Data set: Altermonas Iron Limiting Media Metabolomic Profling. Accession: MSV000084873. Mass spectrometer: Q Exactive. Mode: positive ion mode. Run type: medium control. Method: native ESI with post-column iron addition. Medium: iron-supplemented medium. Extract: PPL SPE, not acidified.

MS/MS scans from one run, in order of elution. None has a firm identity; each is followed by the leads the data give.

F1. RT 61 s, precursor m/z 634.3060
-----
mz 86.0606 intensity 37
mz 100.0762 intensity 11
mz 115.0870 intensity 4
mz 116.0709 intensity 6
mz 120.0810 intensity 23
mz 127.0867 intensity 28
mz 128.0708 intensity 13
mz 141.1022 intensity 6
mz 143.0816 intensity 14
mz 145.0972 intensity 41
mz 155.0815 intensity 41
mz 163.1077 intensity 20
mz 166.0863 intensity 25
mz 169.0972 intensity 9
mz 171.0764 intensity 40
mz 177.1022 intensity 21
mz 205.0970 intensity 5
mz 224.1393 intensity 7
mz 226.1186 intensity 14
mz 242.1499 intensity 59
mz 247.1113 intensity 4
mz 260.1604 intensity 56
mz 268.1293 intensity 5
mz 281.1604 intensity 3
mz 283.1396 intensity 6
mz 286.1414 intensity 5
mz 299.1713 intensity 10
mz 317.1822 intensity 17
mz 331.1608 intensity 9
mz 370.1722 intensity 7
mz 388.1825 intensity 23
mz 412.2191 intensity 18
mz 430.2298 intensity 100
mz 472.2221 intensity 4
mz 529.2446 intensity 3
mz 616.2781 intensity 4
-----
By mass alone: 171.0764 C7H11N2O3+, 169.0972 C8H13N2O2+, 163.1077 C6H15N2O3+, 155.0815 C7H11N2O2+, 145.0972 C6H13N2O2+, 143.0816 C6H11N2O2+, 141.1022 C7H13N2O+, 128.0708 C6H10NO2+, 127.0867 C6H11N2O+, 120.0810 C8H10N+, 116.0709 C5H10NO2+, 100.0762 C5H10NO+, 86.0606 C4H8NO+. Often a marker: 120.0810 (phenylalanine immonium); isomers are possible.

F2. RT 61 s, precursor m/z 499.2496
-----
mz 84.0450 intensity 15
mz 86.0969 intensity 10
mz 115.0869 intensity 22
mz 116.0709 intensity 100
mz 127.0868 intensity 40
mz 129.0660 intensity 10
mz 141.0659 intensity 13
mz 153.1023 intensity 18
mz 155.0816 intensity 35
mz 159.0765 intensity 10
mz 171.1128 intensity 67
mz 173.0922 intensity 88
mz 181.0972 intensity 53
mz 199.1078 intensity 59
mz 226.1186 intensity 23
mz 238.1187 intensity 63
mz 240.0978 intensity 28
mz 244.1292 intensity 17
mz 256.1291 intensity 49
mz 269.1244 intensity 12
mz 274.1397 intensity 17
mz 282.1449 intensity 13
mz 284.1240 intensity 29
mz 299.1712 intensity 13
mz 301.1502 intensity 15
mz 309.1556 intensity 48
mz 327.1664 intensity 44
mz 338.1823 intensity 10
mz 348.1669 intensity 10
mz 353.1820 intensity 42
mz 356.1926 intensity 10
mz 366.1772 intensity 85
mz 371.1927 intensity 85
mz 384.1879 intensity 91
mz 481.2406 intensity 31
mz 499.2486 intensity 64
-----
Precursor loses H2O to 481.2406. By mass alone: 173.0922 C7H13N2O3+, 171.1128 C8H15N2O2+, 159.0765 C6H11N2O3+, 155.0816 C7H11N2O2+, 153.1023 C8H13N2O+, 141.0659 C6H9N2O2+, 129.0660 C5H9N2O2+, 127.0868 C6H11N2O+, 116.0709 C5H10NO2+, 115.0869 C5H11N2O+, 86.0969 C5H12N+, 84.0450 C4H6NO+.

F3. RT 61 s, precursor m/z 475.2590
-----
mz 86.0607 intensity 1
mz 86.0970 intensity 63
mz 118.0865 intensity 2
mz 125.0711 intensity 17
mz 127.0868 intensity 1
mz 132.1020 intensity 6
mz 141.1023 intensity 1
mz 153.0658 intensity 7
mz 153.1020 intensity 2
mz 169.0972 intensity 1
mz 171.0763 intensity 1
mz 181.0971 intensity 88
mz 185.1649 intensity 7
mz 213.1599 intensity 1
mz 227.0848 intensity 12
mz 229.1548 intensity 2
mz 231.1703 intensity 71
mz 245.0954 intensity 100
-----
By mass alone: 153.0658 C7H9N2O2+, 132.1020 C6H14NO2+, 125.0711 C6H9N2O+, 86.0970 C5H12N+. Often a marker: 86.0970 (leucine or isoleucine immonium); isomers are possible. Formula candidates: C29H35N2O4+ (score 0.44, explains 100%).

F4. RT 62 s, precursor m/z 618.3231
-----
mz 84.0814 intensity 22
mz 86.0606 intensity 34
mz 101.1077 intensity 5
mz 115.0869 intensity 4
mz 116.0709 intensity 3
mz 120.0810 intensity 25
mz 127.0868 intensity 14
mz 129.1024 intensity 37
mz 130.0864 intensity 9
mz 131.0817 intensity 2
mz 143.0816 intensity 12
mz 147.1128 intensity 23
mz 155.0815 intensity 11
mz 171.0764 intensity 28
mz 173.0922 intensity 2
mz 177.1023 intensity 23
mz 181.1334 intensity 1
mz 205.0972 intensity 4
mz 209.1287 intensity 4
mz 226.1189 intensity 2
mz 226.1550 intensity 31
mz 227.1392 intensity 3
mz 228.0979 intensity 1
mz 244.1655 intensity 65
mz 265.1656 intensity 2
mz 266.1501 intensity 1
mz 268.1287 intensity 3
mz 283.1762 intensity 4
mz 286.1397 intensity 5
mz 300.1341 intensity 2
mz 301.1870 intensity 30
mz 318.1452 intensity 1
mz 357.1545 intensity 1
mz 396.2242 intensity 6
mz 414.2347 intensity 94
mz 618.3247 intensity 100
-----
Likely NCCCCC(NC(=O)C1CCCN1C(=O)CNC(=O)C1CC(O)CN1C(=O)C(Cc1ccccc1)NC(=O)CN)C(=O)O or a close isomer (C29H43N7O8, [M+H]+).
Fragment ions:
84.0814 C5H10N+
86.0606 C4H8NO+
101.1077 C5H13N2+
120.0810 C8H10N+
127.0868 C6H11N2O+
129.1024 C6H13N2O+
130.0864 C6H12NO2+
143.0816 C6H11N2O2+
147.1128 C6H15N2O2+
155.0815 C7H11N2O2+
171.0764 C7H11N2O3+
177.1023 C10H13N2O+
205.0972 C11H13N2O2+
226.1550 C11H20N3O2+
244.1655 C11H22N3O3+
286.1397 C12H20N3O5+
301.1870 C13H25N4O4+
396.2242 C18H30N5O5+
414.2347 C18H32N5O6+
618.3247 precursor
Possible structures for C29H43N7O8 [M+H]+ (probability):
75% NCCCCC(NC(=O)C1CCCN1C(=O)CNC(=O)C1CC(O)CN1C(=O)C(Cc1ccccc1)NC(=O)CN)C(=O)O
25% other

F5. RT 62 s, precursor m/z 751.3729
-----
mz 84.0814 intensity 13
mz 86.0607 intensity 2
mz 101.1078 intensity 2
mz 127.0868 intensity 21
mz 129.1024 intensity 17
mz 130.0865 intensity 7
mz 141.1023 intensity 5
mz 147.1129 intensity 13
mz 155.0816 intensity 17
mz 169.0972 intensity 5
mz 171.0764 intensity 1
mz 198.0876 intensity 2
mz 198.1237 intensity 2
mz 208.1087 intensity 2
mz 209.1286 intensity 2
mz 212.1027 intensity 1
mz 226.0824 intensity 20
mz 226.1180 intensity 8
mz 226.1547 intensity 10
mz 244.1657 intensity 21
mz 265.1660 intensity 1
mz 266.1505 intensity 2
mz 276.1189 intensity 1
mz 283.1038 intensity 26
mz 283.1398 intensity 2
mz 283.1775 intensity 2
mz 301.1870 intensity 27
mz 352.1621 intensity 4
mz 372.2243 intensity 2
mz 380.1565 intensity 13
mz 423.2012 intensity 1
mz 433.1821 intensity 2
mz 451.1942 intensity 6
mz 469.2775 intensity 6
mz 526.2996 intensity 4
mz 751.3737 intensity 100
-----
Ion C32H51N10O11+, likely [M+H]+ of C32H50N10O11; structure open.
Fragment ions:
84.0814 C5H10N+
86.0607 C4H8NO+
101.1078 C5H13N2+
127.0868 C6H11N2O+
129.1024 C6H13N2O+
130.0865 C6H12NO2+
141.1023 C7H13N2O+
147.1129 C6H15N2O2+
155.0816 C7H11N2O2+
169.0972 C8H13N2O2+
171.0764 C7H11N2O3+
198.0876 C8H12N3O3+
198.1237 C9H16N3O2+
208.1087 C10H14N3O2+
209.1286 C11H17N2O2+
212.1027 C9H14N3O3+
226.0824 C9H12N3O4+
226.1547 C11H20N3O2+
244.1657 C11H22N3O3+
265.1660 C13H21N4O2+
266.1505 C13H20N3O3+
276.1189 C10H18N3O6+
283.1775 C13H23N4O3+
301.1870 C13H25N4O4+
751.3737 precursor

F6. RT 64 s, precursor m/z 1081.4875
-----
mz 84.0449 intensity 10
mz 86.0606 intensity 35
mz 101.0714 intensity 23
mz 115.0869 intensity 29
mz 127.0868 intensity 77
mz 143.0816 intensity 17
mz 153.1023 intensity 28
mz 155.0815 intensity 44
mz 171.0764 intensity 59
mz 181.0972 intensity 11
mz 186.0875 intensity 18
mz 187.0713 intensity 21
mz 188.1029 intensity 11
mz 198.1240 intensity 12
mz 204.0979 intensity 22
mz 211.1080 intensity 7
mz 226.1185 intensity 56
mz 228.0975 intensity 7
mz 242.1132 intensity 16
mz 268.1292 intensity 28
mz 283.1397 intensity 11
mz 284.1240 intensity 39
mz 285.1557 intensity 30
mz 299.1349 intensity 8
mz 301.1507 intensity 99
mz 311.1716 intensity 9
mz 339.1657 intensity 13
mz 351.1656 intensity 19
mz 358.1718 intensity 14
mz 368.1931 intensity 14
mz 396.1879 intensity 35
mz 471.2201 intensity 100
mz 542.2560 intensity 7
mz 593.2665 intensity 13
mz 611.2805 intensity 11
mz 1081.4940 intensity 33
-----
By mass alone: 171.0764 C7H11N2O3+, 155.0815 C7H11N2O2+, 153.1023 C8H13N2O+, 143.0816 C6H11N2O2+, 127.0868 C6H11N2O+, 115.0869 C5H11N2O+, 101.0714 C4H9N2O+, 86.0606 C4H8NO+, 84.0449 C4H6NO+.

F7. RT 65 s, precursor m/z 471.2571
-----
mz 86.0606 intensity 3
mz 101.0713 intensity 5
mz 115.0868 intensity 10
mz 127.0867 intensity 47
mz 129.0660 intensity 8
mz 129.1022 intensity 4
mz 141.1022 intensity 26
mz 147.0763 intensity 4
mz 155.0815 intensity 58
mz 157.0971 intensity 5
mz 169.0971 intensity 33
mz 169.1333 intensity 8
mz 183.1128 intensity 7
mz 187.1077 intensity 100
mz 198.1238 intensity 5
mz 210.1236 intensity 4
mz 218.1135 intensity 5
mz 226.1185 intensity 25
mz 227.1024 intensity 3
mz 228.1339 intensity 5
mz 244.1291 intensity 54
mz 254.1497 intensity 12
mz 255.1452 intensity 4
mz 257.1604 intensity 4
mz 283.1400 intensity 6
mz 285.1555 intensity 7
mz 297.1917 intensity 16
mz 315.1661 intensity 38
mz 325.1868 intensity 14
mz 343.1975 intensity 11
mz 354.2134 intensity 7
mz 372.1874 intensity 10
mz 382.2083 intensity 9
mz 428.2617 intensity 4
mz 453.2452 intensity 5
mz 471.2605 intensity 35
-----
By mass alone: 155.0815 C7H11N2O2+, 141.1022 C7H13N2O+, 129.0660 C5H9N2O2+, 127.0867 C6H11N2O+, 115.0868 C5H11N2O+, 101.0713 C4H9N2O+. Formula candidates: C20H35N6O7+ (score 0.13, explains 100%).

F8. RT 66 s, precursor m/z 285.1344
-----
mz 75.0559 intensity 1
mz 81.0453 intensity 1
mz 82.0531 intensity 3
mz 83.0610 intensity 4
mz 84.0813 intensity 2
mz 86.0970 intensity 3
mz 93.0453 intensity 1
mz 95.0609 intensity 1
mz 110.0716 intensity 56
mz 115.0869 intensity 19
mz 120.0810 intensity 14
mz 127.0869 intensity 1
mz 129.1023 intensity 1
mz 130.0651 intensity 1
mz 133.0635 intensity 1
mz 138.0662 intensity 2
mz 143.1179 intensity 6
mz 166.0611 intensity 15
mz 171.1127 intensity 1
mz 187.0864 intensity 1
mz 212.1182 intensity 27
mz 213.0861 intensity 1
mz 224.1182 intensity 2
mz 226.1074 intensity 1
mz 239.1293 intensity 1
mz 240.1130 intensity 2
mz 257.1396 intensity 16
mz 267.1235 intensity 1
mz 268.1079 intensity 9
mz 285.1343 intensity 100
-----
Likely CYCLO(-HIS-PHE), O=C1NC(Cc2cnc[nH]2)C(=O)NC1Cc1ccccc1 or a close isomer (C15H16N4O2, [M+H]+). Class: Carboxylic acids and derivatives.
Fragment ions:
83.0610 C4H7N2+
86.0970 C5H12N+
110.0716 C5H8N3+
115.0869 C5H11N2O+
120.0810 C8H10N+
138.0662 C6H8N3O+
166.0611 C7H8N3O2+
212.1182 C13H14N3+
240.1130 C14H14N3O+
257.1396 C14H17N4O+
268.1079 C15H14N3O2+
285.1343 precursor
Possible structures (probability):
70% CYCLO(-HIS-PHE), O=C1NC(Cc2cnc[nH]2)C(=O)NC1Cc1ccccc1 as [M+H]+
9% Phe-his, NC(Cc1ccccc1)C(=O)NC(Cc1cnc[nH]1)C(=O)O as [M+H-H2O]+
21% other

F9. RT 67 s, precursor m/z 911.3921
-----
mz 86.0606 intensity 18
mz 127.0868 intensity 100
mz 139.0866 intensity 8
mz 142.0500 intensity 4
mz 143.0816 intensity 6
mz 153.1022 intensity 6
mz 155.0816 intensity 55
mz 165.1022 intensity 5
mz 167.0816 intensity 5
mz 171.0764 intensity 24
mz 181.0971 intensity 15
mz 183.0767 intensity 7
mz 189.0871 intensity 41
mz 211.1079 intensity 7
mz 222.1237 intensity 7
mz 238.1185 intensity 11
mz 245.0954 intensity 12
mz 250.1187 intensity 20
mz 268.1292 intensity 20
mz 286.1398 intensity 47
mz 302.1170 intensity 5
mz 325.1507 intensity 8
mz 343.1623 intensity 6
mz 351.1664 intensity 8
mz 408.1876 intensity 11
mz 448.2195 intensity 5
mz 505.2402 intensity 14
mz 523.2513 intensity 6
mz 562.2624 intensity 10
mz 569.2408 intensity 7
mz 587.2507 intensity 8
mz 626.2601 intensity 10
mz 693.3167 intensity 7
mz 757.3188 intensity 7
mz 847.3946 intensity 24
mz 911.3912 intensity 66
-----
By mass alone: 171.0764 C7H11N2O3+, 165.1022 C9H13N2O+, 155.0816 C7H11N2O2+, 153.1022 C8H13N2O+, 143.0816 C6H11N2O2+, 139.0866 C7H11N2O+, 127.0868 C6H11N2O+, 86.0606 C4H8NO+.

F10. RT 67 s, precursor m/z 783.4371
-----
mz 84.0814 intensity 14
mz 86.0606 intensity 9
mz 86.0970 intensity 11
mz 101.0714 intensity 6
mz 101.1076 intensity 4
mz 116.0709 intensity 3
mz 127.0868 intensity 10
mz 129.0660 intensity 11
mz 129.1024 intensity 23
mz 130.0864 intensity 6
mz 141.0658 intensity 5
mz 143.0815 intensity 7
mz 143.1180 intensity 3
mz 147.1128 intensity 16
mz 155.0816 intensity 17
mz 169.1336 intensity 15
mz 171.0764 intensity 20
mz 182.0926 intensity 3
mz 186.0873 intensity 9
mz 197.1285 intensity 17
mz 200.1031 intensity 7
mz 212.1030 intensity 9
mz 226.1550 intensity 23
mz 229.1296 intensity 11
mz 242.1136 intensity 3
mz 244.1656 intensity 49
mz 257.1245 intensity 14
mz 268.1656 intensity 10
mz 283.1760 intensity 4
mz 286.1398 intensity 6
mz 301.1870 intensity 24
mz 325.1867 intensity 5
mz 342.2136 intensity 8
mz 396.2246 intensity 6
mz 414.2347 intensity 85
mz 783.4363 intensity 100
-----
Ion formula probably C34H59N10O11+.
Fragment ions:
84.0814 C5H10N+
86.0606 C4H8NO+
86.0970 C5H12N+
101.0714 C4H9N2O+
101.1076 C5H13N2+
127.0868 C6H11N2O+
129.0660 C5H9N2O2+
129.1024 C6H13N2O+
130.0864 C6H12NO2+
141.0658 C6H9N2O2+
143.0815 C6H11N2O2+
147.1128 C6H15N2O2+
155.0816 C7H11N2O2+
169.1336 C9H17N2O+
171.0764 C7H11N2O3+
186.0873 C7H12N3O3+
197.1285 C10H17N2O2+
200.1031 C8H14N3O3+
212.1030 C9H14N3O3+
226.1550 C11H20N3O2+
229.1296 C9H17N4O3+
244.1656 C11H22N3O3+
268.1656 C13H22N3O3+
286.1398 C12H20N3O5+
301.1870 C13H25N4O4+
783.4363 precursor

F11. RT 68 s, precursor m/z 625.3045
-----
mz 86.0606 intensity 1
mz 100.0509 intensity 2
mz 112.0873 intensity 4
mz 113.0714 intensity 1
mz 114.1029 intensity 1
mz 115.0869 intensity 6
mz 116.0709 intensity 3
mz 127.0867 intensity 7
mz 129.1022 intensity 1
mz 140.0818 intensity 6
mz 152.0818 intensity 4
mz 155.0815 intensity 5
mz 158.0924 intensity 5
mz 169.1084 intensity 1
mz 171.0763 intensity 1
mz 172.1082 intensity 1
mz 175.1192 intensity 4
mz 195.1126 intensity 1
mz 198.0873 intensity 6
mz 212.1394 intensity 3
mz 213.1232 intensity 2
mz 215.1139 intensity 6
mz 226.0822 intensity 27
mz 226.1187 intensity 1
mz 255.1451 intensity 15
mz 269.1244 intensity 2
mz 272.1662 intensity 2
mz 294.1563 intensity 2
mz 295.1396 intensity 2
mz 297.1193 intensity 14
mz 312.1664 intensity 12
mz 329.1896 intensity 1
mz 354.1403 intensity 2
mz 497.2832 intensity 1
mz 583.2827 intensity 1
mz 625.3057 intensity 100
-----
By mass alone: 158.0924 C6H12N3O2+, 155.0815 C7H11N2O2+, 152.0818 C7H10N3O+, 140.0818 C6H10N3O+, 127.0867 C6H11N2O+, 116.0709 C5H10NO2+, 115.0869 C5H11N2O+, 112.0873 C5H10N3+, 100.0509 C3H6N3O+.

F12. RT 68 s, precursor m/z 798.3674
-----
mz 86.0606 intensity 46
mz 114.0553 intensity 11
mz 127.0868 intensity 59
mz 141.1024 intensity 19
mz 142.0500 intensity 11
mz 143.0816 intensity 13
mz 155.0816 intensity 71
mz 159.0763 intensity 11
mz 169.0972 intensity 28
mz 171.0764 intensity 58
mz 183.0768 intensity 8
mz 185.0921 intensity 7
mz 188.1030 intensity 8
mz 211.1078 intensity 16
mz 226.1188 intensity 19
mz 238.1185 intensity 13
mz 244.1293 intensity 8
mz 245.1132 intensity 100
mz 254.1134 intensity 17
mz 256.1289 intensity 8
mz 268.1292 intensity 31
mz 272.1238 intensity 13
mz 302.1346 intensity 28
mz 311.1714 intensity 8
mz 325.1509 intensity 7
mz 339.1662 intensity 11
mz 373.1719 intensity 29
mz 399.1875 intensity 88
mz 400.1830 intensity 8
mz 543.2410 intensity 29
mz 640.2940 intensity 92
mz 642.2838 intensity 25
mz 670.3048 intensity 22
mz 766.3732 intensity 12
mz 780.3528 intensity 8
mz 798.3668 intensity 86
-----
By mass alone: 171.0764 C7H11N2O3+, 169.0972 C8H13N2O2+, 159.0763 C6H11N2O3+, 155.0816 C7H11N2O2+, 143.0816 C6H11N2O2+, 142.0500 C6H8NO3+, 141.1024 C7H13N2O+, 127.0868 C6H11N2O+, 114.0553 C5H8NO2+, 86.0606 C4H8NO+.

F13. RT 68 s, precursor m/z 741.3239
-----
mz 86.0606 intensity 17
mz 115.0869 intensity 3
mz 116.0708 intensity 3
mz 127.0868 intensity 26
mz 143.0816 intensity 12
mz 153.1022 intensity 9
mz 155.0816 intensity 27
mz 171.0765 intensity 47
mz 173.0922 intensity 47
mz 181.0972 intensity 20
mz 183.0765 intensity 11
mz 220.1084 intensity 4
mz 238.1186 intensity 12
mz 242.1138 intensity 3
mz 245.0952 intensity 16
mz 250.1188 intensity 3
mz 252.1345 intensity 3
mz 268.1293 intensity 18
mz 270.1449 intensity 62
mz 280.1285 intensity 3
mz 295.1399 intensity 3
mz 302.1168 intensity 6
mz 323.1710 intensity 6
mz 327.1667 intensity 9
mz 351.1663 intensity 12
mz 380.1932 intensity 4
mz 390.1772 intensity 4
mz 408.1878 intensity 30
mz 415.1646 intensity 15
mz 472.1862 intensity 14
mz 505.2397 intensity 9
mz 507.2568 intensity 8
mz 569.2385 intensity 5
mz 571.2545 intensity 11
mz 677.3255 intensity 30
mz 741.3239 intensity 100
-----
Ion formula probably C31H49N8O11S+.
Fragment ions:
86.0606 C4H8NO+
115.0869 C5H11N2O+
116.0708 C5H10NO2+
127.0868 C6H11N2O+
143.0816 C6H11N2O2+
153.1022 C8H13N2O+
155.0816 C7H11N2O2+
171.0765 C7H11N2O3+
173.0922 C7H13N2O3+
220.1084 C11H14N3O2+
238.1186 C11H16N3O3+
242.1138 C10H16N3O4+
250.1188 C12H16N3O3+
252.1345 C12H18N3O3+
268.1293 C12H18N3O4+
270.1449 C12H20N3O4+
569.2385 C24H37N6O8S+
571.2545 C24H39N6O8S+
677.3255 C30H45N8O10+
741.3239 precursor

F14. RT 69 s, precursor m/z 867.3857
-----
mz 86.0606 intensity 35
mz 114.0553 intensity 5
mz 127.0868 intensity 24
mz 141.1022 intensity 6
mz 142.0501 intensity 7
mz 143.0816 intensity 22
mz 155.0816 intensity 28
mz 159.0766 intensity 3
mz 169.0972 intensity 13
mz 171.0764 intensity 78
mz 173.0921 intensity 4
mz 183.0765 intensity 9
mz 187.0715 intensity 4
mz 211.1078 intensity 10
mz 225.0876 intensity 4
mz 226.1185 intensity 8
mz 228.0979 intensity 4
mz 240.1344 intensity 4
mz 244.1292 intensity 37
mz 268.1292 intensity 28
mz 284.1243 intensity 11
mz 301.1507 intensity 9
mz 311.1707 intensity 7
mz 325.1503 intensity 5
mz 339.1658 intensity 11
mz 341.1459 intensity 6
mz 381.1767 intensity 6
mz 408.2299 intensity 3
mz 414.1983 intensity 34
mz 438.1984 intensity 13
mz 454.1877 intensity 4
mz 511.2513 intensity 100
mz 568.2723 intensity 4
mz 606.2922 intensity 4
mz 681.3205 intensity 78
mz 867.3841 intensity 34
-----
Ion formula probably C36H55N10O15+.
Fragment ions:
86.0606 C4H8NO+
114.0553 C5H8NO2+
127.0868 C6H11N2O+
141.1022 C7H13N2O+
142.0501 C6H8NO3+
143.0816 C6H11N2O2+
155.0816 C7H11N2O2+
169.0972 C8H13N2O2+
171.0764 C7H11N2O3+
173.0921 C7H13N2O3+
183.0765 C8H11N2O3+
211.1078 C10H15N2O3+
226.1185 C10H16N3O3+
244.1292 C10H18N3O4+
268.1292 C12H18N3O4+
284.1243 C12H18N3O5+
867.3841 precursor

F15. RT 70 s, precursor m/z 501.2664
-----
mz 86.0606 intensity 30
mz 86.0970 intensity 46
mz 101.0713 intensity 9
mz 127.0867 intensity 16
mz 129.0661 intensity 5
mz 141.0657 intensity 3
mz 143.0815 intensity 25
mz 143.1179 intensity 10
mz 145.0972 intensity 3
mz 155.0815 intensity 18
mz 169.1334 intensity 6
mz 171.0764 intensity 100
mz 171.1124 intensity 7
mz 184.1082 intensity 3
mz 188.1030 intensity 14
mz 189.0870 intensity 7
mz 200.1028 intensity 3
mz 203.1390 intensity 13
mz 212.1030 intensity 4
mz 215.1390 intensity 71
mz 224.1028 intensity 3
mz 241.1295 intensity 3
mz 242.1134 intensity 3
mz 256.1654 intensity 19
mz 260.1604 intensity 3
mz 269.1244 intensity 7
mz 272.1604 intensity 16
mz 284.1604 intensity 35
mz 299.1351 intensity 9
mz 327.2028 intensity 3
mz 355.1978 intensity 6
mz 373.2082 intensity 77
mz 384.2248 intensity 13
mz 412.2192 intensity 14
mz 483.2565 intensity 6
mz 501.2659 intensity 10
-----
Ion C21H37N6O8+, likely [M+H]+ of C21H36N6O8; structure open. A better scan would help confirm this.
Fragment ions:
86.0606 C4H8NO+
86.0970 C5H12N+
101.0713 C4H9N2O+
127.0867 C6H11N2O+
129.0661 C5H9N2O2+
143.0815 C6H11N2O2+
143.1179 C7H15N2O+
155.0815 C7H11N2O2+
169.1334 C9H17N2O+
171.0764 C7H11N2O3+
171.1124 C8H15N2O2+
188.1030 C7H14N3O3+
189.0870 C7H13N2O4+
203.1390 C9H19N2O3+
212.1030 C9H14N3O3+
215.1390 C10H19N2O3+
256.1654 C12H22N3O3+
272.1604 C12H22N3O4+
284.1604 C13H22N3O4+
299.1351 C12H19N4O5+
355.1978 C16H27N4O5+
373.2082 C16H29N4O6+
384.2248 C17H30N5O5+
412.2192 C18H30N5O6+
483.2565 C21H35N6O7+
501.2659 precursor

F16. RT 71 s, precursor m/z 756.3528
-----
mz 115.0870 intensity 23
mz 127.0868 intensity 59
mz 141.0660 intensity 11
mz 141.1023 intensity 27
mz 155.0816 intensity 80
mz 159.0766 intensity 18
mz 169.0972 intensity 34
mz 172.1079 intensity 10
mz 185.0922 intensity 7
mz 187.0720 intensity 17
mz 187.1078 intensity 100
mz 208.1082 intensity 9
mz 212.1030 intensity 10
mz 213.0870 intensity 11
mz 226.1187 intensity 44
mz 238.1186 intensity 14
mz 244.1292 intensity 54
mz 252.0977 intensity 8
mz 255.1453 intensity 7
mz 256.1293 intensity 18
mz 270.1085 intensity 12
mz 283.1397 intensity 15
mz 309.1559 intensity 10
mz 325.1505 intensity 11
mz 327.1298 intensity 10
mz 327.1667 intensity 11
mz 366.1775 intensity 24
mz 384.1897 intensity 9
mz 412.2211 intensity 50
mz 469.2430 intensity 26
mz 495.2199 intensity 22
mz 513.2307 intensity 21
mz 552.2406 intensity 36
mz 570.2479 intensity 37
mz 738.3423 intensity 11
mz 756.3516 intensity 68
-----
Ion formula probably C31H50N9O13+.
Fragment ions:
115.0870 C5H11N2O+
127.0868 C6H11N2O+
141.0660 C6H9N2O2+
141.1023 C7H13N2O+
155.0816 C7H11N2O2+
159.0766 C6H11N2O3+
169.0972 C8H13N2O2+
172.1079 C7H14N3O2+
185.0922 C8H13N2O3+
187.1078 C8H15N2O3+
208.1082 C10H14N3O2+
212.1030 C9H14N3O3+
213.0870 C9H13N2O4+
226.1187 C10H16N3O3+
238.1186 C11H16N3O3+
244.1292 C10H18N3O4+
252.0977 C11H14N3O4+
255.1453 C11H19N4O3+
256.1293 C11H18N3O4+
270.1085 C11H16N3O5+
570.2479 C18H36N9O12+
738.3423 C31H48N9O12+
756.3516 precursor
